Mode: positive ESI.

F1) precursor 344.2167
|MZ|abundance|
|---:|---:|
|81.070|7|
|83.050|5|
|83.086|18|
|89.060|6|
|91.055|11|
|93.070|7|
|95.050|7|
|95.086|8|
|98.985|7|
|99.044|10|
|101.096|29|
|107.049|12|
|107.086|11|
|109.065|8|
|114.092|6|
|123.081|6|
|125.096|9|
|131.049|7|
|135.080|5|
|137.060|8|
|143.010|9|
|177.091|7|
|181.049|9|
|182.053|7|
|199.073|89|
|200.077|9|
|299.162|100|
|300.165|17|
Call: Fragments with one fitting formula: 125.096 C8H13O+, 109.065 C7H9O+, 107.086 C8H11+, 107.049 C7H7O+, 101.096 C6H13O+, 99.044 C5H7O2+, 91.055 C7H7+, 83.086 C6H11+. No formula scored well. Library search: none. It comes off at 197 s.

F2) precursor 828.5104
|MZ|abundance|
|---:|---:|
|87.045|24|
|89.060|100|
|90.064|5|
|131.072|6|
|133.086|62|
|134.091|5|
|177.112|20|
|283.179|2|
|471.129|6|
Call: [M+NH4]+ of C36H74O19, probably OCCOCCOCCOCCOCCOCCOCCOCCOCCOCCOCCOCCOCCOCCOCCOCCOCCOCCO. Likely class: Organooxygen compounds. (p = 0.70). It comes off at 170 s.
Possible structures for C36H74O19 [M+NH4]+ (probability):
  OCCOCCOCCOCCOCCOCCOCCOCCOCCOCCOCCOCCOCCOCCOCCOCCOCCOCCO (0.70)
  none of these (0.30)

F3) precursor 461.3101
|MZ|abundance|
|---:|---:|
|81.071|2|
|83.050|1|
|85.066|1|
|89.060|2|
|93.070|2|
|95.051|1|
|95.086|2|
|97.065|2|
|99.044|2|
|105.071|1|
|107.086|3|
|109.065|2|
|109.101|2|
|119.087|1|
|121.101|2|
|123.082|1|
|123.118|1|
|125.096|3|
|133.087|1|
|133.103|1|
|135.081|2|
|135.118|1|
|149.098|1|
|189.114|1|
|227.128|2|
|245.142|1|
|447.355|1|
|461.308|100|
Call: Ion formula probably C22H46NaO8+. Another ion of the same compound would help confirm this. It comes off at 266 s.

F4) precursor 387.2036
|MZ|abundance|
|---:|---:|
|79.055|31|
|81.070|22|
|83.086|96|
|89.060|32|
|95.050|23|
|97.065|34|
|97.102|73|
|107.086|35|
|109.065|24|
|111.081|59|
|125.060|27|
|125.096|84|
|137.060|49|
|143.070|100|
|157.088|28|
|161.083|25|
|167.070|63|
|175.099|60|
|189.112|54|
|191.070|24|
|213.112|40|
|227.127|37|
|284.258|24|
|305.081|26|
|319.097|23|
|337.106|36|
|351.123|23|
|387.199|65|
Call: Ion formula probably C19H31O8+. This scan alone may not settle the call. (p = 0.65). It comes off at 214 s.

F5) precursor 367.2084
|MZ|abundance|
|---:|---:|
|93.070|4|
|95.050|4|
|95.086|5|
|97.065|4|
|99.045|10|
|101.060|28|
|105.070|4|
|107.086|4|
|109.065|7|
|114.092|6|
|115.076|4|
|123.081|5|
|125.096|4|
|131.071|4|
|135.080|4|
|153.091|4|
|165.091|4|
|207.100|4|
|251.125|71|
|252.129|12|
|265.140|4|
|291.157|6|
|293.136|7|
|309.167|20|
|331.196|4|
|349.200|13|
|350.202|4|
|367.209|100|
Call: Reads as magnesium adduct ion (MgC16H36O5Cl+). (p = 0.67). It comes off at 179 s.

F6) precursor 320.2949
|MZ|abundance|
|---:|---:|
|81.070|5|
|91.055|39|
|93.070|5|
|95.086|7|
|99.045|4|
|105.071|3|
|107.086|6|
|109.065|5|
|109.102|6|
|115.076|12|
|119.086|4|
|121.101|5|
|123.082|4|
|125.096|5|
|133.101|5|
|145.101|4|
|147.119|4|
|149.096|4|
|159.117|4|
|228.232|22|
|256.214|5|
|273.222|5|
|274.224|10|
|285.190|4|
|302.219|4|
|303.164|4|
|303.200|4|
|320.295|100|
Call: Assigned ions: 228.232 C14H30NO+, 109.102 C8H13+, 109.065 C7H9O+, 107.086 C8H11+, 95.086 C7H11+, 91.055 C7H7+. Ion formula probably C21H38NO+. (p = 0.83). It comes off at 233 s.
Possible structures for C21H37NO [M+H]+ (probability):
  Funtumidine, CC(O)C1CCC2C3CCC4CC(N)CCC4(C)C3CCC12C (0.19)
  N-propan-2-yloctadeca-9,12,15-trienamide, CCC=CCC=CCC=CCCCCCCCC(=O)NC(C)C (0.04)
  CNC1(C)C=CC(C(C)CCC=C(C)CC(=O)CC(C)C)CC1 (0.04)
  none of these (0.73)

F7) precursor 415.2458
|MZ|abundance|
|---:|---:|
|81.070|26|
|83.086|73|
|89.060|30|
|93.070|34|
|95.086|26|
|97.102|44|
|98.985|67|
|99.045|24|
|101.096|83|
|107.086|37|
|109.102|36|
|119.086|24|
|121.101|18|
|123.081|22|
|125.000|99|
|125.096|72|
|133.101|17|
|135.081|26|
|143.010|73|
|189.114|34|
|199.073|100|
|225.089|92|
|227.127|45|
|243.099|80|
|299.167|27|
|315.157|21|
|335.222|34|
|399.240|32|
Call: Likely bis(2-butoxyethyl) 2-(3-hydroxybutoxy)ethyl phosphate, CCCCOCCOP(=O)(OCCOCCCC)OCCOCCC(C)O or a close isomer (C18H39O8P, [M+H]+). (p = 0.78). It comes off at 265 s.
Possible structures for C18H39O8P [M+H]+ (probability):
  bis(2-butoxyethyl) 2-(3-hydroxybutoxy)ethyl phosphate, CCCCOCCOP(=O)(OCCOCCCC)OCCOCCC(C)O (0.18)
  bis(2-butoxyethyl) 2-(4-hydroxybutoxy)ethyl phosphate, CCCCOCCOP(=O)(OCCOCCCC)OCCOCCCCO (0.11)
  none of these (0.71)

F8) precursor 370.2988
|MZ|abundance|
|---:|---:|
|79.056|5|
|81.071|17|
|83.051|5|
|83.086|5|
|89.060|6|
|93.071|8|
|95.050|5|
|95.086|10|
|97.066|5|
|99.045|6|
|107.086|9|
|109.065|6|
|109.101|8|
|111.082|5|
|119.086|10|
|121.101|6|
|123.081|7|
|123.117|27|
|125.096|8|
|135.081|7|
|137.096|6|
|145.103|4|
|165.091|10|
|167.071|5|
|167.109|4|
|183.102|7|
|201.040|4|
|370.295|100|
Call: Fragments with one fitting formula: 125.096 C8H13O+, 123.117 C9H15+, 119.086 C9H11+, 109.101 C8H13+, 107.086 C8H11+, 95.086 C7H11+, 93.071 C7H9+, 81.071 C6H9+. No formula scored well. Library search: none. It comes off at 233 s.

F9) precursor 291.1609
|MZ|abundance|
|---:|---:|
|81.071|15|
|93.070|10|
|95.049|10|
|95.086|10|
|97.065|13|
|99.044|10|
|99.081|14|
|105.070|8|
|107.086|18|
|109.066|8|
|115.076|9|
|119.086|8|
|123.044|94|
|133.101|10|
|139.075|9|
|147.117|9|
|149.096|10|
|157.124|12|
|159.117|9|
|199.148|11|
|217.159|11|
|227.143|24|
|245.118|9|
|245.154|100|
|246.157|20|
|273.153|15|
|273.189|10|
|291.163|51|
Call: Fragments with one fitting formula: 123.044 C7H7O2+, 107.086 C8H11+, 99.081 C6H11O+, 99.044 C5H7O2+, 97.065 C6H9O+, 95.086 C7H11+, 95.049 C6H7O+, 81.071 C6H9+. No formula scored well. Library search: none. It comes off at 227 s.

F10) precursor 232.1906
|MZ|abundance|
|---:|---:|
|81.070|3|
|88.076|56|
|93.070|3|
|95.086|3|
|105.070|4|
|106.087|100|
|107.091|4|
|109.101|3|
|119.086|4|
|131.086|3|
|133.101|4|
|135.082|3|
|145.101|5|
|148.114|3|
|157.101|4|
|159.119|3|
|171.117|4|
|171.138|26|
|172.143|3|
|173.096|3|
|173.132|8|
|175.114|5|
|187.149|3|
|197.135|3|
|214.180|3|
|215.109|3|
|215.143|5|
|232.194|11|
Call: [M+H]+ of C12H25NO3, probably N,N-bis(2-hydroxyethyl)octanamide, CCCCCCCC(=O)N(CCO)CCO. Likely class: Fatty Acyls. (p = 0.75). It comes off at 201 s.
Possible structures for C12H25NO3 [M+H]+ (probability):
  N,N-bis(2-hydroxyethyl)octanamide, CCCCCCCC(=O)N(CCO)CCO (0.75)
  none of these (0.25)

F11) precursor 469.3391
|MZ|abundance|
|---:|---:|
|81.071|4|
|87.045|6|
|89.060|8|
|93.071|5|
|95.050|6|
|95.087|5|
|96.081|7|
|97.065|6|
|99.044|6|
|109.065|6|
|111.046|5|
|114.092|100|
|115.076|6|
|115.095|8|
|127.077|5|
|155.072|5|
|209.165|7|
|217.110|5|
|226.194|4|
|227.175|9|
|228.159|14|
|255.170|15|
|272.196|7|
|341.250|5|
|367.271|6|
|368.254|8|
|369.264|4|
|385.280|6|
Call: Ion formula probably C24H45N4O5+. (p = 0.51). It comes off at 188 s.

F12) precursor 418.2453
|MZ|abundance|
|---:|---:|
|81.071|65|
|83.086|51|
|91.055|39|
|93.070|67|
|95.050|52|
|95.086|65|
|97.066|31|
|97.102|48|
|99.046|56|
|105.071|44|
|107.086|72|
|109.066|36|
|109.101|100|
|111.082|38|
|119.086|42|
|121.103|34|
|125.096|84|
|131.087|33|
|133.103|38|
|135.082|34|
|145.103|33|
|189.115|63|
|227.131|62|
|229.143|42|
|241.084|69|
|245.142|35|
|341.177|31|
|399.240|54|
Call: Fragments with one fitting formula: 125.096 C8H13O+, 109.101 C8H13+, 107.086 C8H11+, 95.086 C7H11+, 95.050 C6H7O+, 93.070 C7H9+, 83.086 C6H11+, 81.071 C6H9+. No formula scored well. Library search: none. It comes off at 261 s.

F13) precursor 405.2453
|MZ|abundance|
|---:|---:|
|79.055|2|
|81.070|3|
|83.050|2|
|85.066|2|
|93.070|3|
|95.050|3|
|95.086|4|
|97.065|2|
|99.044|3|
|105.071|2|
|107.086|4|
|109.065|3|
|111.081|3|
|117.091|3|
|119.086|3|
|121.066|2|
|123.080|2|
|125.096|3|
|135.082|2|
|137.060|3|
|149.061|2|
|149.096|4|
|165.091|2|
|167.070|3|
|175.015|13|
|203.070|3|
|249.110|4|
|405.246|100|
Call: Fragments with one fitting formula: 125.096 C8H13O+, 119.086 C9H11+, 109.065 C7H9O+, 107.086 C8H11+, 99.044 C5H7O2+, 95.086 C7H11+, 95.050 C6H7O+, 81.070 C6H9+. No formula scored well. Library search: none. It comes off at 219 s.

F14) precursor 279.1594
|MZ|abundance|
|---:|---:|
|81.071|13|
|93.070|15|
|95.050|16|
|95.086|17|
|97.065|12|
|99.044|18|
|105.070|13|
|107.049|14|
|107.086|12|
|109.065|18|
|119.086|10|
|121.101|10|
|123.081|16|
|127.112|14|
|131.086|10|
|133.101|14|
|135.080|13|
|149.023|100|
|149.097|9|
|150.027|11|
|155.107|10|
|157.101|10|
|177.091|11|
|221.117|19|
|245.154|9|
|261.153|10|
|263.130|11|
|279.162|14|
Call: Ion C16H23O4+, likely [M+H]+ of C16H22O4; structure open. (p = 1.00). It comes off at 203 s.
Possible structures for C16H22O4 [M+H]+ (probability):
  Dibutyl phthalate, CCCCOC(=O)c1ccccc1C(=O)OCCCC (0.27)
  Diisobutyl phthalate, CC(C)COC(=O)c1ccccc1C(=O)OCC(C)C (0.05)
  none of these (0.68)

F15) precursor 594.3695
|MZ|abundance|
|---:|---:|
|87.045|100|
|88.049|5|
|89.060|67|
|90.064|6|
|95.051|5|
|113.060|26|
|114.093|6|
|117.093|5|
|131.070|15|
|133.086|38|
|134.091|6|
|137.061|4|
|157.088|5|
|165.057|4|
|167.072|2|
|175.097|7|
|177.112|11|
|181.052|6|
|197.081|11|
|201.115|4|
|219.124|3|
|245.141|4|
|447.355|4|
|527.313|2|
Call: Assigned ions: 113.060 C6H9O2+, 89.060 C4H9O2+, 87.045 C4H7O2+. Ion C25H56NO14+, likely [M+NH4]+ of C25H52O14; structure open. (p = 0.78). It comes off at 150 s.

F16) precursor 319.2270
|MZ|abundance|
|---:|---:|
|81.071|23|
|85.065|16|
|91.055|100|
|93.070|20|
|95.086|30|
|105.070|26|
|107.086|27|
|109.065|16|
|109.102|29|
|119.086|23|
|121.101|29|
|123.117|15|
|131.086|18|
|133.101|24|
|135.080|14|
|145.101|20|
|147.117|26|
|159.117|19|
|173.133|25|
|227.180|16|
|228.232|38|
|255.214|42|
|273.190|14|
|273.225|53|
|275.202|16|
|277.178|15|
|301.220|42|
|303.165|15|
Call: Fragments with one fitting formula: 173.133 C13H17+, 147.117 C11H15+, 121.101 C9H13+, 109.102 C8H13+, 107.086 C8H11+, 105.070 C8H9+, 95.086 C7H11+, 91.055 C7H7+. No formula scored well. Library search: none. It comes off at 241 s.

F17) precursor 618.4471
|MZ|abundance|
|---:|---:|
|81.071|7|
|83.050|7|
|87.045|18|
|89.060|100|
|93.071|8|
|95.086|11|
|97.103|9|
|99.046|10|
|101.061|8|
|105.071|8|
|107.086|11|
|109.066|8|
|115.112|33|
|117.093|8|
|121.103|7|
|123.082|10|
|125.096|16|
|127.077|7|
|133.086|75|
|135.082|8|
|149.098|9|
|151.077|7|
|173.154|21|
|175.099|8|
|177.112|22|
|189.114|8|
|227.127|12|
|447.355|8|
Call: Fragments with one fitting formula: 125.096 C8H13O+, 115.112 C7H15O+, 107.086 C8H11+, 95.086 C7H11+, 89.060 C4H9O2+, 87.045 C4H7O2+. No formula scored well. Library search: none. It comes off at 253 s.

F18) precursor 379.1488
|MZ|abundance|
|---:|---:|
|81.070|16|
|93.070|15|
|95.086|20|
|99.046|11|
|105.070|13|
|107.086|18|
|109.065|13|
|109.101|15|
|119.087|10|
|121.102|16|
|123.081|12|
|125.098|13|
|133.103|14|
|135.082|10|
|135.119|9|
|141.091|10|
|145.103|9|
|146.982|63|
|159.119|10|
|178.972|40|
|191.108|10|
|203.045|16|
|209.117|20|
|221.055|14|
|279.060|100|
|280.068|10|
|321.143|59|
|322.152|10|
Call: Fragments with one fitting formula: 121.102 C9H13+, 109.101 C8H13+, 109.065 C7H9O+, 107.086 C8H11+, 105.070 C8H9+, 95.086 C7H11+, 93.070 C7H9+, 81.070 C6H9+. Tentative formulas, best first: C14H29NaO8P+ (score 0.15, explains 85%). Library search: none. It comes off at 252 s.

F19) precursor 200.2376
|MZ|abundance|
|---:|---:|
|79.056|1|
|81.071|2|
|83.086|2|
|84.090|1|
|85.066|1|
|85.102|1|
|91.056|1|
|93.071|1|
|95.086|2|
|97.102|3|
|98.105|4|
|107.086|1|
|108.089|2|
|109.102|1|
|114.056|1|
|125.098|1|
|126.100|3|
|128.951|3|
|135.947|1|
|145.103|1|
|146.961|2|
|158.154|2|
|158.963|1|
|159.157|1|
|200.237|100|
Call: Ion formula probably C13H30N+. The call may need more than this one scan. It comes off at 243 s.

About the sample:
Source given for the study: environmental samples
Instrument: Q Exactive
Preparation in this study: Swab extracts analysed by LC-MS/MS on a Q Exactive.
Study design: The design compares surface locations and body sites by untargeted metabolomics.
This injection: area: Driver; material: car surface swab
Study: MS Human habitat Group 3
Repository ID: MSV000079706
